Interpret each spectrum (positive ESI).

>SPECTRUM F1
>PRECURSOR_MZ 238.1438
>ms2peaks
81.071, 3.3
85.064, 2.8 "C5H9O+"
89.065, 3.3
95.087, 4.5
121.087, 5.0 "C8H11N+•"
136.113, 7.3
137.092, 2.4
148.074, 2.9
149.020, 2.2
150.128, 2.5 "C10H16N+ loss of C3H4O3"
155.029, 2.1
162.104, 2.4
163.095, 2.6
167.941, 2.9
178.121, 48.7 "C11H16NO+ loss of C2H4O2"
179.124, 5.3
180.933, 2.4
194.990, 2.2
195.141, 2.0
195.175, 2.2
197.115, 2.2 "C11H17O3+ loss of C2H3N"
201.941, 2.9
211.991, 2.0
219.140, 2.3
221.025, 3.2
221.148, 3.1
227.116, 2.2
238.145, 100.0 "C13H20NO3+ precursor"
Annotation: Likely formula C13H19NO3 ([M+H]+, ion C13H20NO3+). (p = 0.71). Retention time: 4.8 min.

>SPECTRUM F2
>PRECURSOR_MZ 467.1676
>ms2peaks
80.948, 8.1
123.078, 6.0 "C6H12NaO+"
149.130, 8.6
202.044, 7.2
207.058, 8.1
219.089, 6.0
230.862, 6.7
242.978, 6.5
245.041, 8.1 "C11H10NaO5+"
245.078, 100.0 "C12H14NaO4+"
246.084, 26.1
258.930, 6.0
281.041, 12.0 "C14H10NaO5+"
293.170, 6.0
295.148, 8.1 "C23H19+"
297.066, 8.9
297.978, 7.9
299.055, 6.7 "C16H11O6+"
301.040, 8.4
328.880, 8.1
335.195, 6.5 "C21H28NaO2+"
339.111, 9.8
349.280, 9.1
357.149, 10.8
390.894, 7.2
411.128, 6.5
414.941, 6.2
441.499, 7.9
Annotation: Best ion formula, uncertain: C24H28NaO8+. (p = 0.60). Retention time: 5.2 min.

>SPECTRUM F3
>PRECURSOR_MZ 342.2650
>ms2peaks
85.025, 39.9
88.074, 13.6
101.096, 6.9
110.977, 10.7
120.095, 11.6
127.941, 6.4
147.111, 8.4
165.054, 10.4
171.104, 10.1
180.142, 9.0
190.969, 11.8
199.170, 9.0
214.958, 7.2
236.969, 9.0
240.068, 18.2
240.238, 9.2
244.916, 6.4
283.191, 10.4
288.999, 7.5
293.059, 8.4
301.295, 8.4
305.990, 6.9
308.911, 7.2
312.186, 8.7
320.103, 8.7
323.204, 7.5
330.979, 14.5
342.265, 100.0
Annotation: Ion formula C19H36NO4+; adduct and structure open. A better scan would help confirm this. Retention time: 5.3 min.

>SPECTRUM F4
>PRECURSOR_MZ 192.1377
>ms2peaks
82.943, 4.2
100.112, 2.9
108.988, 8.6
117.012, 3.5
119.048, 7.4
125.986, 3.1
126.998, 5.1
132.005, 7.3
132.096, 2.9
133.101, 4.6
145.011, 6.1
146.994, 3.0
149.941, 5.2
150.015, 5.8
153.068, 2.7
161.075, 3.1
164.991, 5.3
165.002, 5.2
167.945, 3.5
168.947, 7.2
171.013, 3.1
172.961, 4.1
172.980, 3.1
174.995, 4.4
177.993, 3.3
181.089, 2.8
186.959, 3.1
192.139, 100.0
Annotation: Best ion formula, uncertain: C12H18NO+. Retention time: 4.5 min.

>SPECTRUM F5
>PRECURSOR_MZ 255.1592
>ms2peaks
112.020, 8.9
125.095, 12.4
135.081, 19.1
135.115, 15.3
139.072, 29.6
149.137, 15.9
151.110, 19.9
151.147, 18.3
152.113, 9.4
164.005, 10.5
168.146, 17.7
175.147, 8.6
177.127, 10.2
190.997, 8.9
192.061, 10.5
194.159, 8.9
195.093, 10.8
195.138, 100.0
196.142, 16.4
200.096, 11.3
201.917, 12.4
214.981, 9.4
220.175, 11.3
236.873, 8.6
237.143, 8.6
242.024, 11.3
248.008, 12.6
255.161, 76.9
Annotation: Neutral losses: C2H4O2 to 195.138. By mass alone: 151.147 C11H19+. Ranked ion formulas (unconfirmed): C14H23O4+ (score 0.23, explains 31%). Retention time: 5.0 min.

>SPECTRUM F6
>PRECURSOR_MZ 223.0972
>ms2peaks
97.031, 5.4
109.065, 4.8 "C7H9O+"
121.028, 9.8 "C7H5O2+"
139.037, 7.0
153.091, 5.2 "C9H13O2+ loss of C3H2O2"
154.056, 6.4
159.975, 7.0
181.086, 100.0 "C10H13O3+ loss of C2H2O"
182.090, 21.2
182.965, 4.4
183.090, 6.6
195.085, 5.6
208.033, 4.6
Annotation: Ion formula C12H15O4+; adduct and structure open. A better scan would help confirm this. (p = 0.97). Retention time: 4.5 min.
Chance of each structure: CMPF, CCCc1oc(CCC(=O)O)c(C(=O)O)c1C as [M+H-H2O]+, p=0.30; CC(=O)OC1=C(C)C(=O)C=C(C(C)C)C1=O as [M+H]+, p=0.09; other, p=0.61

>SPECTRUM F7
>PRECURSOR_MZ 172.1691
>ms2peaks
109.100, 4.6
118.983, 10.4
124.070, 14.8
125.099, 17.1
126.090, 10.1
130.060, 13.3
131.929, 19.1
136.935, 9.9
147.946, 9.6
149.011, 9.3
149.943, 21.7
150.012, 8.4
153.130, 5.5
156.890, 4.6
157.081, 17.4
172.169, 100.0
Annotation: Best ion formula, uncertain: C10H22NO+. A better scan would help confirm this. Retention time: 5.5 min.

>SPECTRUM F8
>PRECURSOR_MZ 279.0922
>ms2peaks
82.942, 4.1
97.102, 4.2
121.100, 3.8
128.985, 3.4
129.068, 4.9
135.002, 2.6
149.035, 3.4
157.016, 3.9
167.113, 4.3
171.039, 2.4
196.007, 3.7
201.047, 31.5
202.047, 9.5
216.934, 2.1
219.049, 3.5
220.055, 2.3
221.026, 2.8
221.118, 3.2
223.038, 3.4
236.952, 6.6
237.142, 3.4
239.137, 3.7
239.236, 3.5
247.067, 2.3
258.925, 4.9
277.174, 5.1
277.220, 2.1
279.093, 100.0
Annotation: Best ion formula, uncertain: C18H16OP+. Retention time: 5.0 min.

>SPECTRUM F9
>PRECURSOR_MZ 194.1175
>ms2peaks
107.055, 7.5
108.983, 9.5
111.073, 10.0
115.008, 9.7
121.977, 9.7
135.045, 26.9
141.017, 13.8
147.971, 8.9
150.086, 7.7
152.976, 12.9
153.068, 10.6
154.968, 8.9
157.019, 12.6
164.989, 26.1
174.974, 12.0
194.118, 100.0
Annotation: Best ion formula, uncertain: C11H16NO2+. Retention time: 4.5 min.

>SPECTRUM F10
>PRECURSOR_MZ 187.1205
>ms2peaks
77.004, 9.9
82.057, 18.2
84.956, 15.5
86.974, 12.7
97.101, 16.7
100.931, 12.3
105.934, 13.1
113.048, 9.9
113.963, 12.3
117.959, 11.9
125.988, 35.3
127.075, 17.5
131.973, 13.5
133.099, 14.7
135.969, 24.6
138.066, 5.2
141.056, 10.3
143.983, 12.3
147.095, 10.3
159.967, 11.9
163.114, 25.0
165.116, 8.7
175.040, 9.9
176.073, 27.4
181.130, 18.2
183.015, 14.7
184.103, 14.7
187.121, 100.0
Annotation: Ion formula C10H16N2Na+; adduct and structure open. This ion alone may not settle the call. Much of the strong signal is not assigned to this ion. Retention time: 4.5 min.

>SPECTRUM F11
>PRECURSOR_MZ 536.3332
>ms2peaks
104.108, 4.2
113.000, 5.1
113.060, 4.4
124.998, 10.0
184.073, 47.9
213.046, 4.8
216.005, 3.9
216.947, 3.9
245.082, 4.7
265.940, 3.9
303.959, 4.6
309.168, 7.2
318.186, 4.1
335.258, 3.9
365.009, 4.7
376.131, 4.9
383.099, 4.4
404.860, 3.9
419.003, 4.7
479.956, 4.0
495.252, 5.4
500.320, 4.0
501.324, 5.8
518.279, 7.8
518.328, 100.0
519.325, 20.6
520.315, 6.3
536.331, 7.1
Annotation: Ion formula C26H51NO8P+; adduct and structure open. A better scan would help confirm this. Retention time: 5.5 min.

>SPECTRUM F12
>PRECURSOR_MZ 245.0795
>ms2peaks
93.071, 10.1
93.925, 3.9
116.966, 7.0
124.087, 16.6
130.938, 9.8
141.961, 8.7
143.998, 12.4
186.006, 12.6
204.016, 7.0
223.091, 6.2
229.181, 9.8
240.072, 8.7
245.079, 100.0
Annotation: Best ion formula, uncertain: C12H14NaO4+. This ion alone may not settle the call. Retention time: 5.1 min.

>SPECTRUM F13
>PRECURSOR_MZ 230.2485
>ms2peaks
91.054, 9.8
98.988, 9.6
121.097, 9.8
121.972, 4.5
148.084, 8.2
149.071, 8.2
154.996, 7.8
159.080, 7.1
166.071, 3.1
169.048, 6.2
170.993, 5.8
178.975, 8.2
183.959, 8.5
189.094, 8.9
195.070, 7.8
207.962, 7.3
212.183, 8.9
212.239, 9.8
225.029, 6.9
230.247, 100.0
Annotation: Best ion formula, uncertain: C14H32NO+. A better scan would help confirm this. Retention time: 5.4 min.

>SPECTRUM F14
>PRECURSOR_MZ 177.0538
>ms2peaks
120.050, 8.7
121.028, 20.5 "C7H5O2+ loss of C3H4O"
131.936, 4.1
142.098, 6.4
146.995, 8.3
148.936, 11.7
149.022, 100.0 "C8H5O3+ loss of C2H4"
150.033, 10.6
151.086, 5.3
167.022, 7.8
173.211, 2.5
Annotation: Best ion formula, uncertain: C10H9O3+. (p = 0.66). Retention time: 5.2 min.
Chance of each structure for C10H8O3 [M+H]+: 2,3-dihydrofuro[2,3-h][1,4]benzodioxine, c1cc2c3c(ccc2o1)OCCO3, p=0.11; other, p=0.89

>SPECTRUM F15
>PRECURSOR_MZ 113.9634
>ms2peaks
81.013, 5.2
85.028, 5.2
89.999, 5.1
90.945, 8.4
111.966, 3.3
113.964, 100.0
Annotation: Likely inorganic or metal-containing ion. A better scan would help confirm this. (p = 0.74). Retention time: 5.4 min.

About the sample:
Acquired on: maXis 4G
Run type: blank
Data set: Nobel twin study blood plasma
Repository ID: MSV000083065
